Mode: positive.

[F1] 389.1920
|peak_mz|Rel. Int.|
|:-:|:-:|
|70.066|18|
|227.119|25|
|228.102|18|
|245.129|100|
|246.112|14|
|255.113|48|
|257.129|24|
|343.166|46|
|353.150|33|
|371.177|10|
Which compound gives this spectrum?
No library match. No formula scored well. Fragments with one fitting formula: 70.066 C4H8N+. Often a marker: 70.066 (proline immonium); isomers are possible. Retention time: 8.1 min.

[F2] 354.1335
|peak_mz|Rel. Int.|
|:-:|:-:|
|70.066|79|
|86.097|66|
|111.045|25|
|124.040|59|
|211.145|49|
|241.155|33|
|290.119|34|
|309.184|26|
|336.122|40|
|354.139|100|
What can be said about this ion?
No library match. No formula scored well. Mass differences fit CH2O2 + H2O to 290.119. Fragments with one fitting formula: 124.040 C6H6NO2+, 111.045 C6H7O2+, 86.097 C5H12N+, 70.066 C4H8N+. Often a marker: 86.097 (leucine or isoleucine immonium), 70.066 (proline immonium); isomers are possible. Retention time: 8.1 min.

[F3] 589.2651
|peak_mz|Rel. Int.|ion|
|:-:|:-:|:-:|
|70.066|100|C4H8N+|
|72.082|13|C4H10N+|
|86.097|18|C5H12N+|
|116.071|16|C5H10NO2+|
|120.081|8|C8H10N+|
|185.092|9|C8H13N2O3+|
|213.124|39|C10H17N2O3+|
|214.128|8||
|240.100|11|C10H14N3O4+|
|263.140|67|C14H19N2O3+|
Identity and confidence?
Ion formula probably C27H42KN4O8+. Another ion of the same compound would help confirm this. Confidence 0.56. Retention time: 8.1 min.

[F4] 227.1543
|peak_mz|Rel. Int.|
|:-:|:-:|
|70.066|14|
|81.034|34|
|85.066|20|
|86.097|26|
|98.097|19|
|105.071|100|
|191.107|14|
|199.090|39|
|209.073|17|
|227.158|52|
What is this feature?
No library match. No formula scored well. Fragments with one fitting formula: 105.071 C8H9+, 98.097 C6H12N+, 86.097 C5H12N+, 70.066 C4H8N+. Often a marker: 86.097 (leucine or isoleucine immonium); isomers are possible. Retention time: 8.1 min.

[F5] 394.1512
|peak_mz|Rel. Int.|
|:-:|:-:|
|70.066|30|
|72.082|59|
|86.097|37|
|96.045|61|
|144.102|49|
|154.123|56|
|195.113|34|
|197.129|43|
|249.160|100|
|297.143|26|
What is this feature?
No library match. No formula scored well. Fragments with one fitting formula: 154.123 C9H16NO+, 144.102 C7H14NO2+, 96.045 C5H6NO+, 86.097 C5H12N+, 72.082 C4H10N+, 70.066 C4H8N+. Often a marker: 86.097 (leucine or isoleucine immonium), 70.066 (proline immonium); isomers are possible. Retention time: 8.1 min.

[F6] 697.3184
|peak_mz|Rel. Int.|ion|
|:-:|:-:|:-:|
|70.066|100|C4H8N+|
|72.082|12|C4H10N+|
|86.097|19|C5H12N+|
|116.071|7|C5H10NO2+|
|120.081|21|C8H10N+|
|217.134|9|C13H17N2O+|
|227.103|15|C10H15N2O4+|
|245.113|59|C8H15N5O4+•|
|342.166|47||
|356.143|13|C10H22N5O9+|
Identity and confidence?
Ion formula probably C34H45N6O10+. Confidence 0.56. Retention time: 8.1 min.

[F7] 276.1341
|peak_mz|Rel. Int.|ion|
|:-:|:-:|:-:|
|86.097|64|C5H12N+|
|107.050|17|C7H7O+|
|136.076|100|C8H10NO+|
|142.050|9|C6H8NO3+|
|147.092|62|C9H11N2+|
|149.108|32|C9H13N2+|
|171.113|14|C8H15N2O2+|
|204.139|31|C13H18NO+ (CN2O2 lost)|
|249.160|32||
|276.132|37||
What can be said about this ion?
Ion formula probably C14H18N3O3+. Likely class: Carboxylic acids and derivatives. Confidence 0.57. Retention time: 8.1 min.

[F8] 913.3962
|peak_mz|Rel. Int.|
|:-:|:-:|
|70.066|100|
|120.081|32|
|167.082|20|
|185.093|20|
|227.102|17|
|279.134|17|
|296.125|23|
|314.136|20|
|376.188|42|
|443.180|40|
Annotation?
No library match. No formula scored well. Fragments with one fitting formula: 167.082 C8H11N2O2+, 120.081 C8H10N+, 70.066 C4H8N+. Often a marker: 120.081 (phenylalanine immonium), 70.066 (proline immonium); isomers are possible. Retention time: 8.1 min.

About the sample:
Source given for the study: cereal vinegar sediment (food)
Mass spectrometer: Q Exactive HF-X
Method: positive mode, HSS T3, Q Exactive HF-X
Extract: 80% methanol
Material: cereal vinegar sediment
Title: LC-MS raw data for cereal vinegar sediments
Keywords: cereal vinegar sediment, LC-MS
Accession: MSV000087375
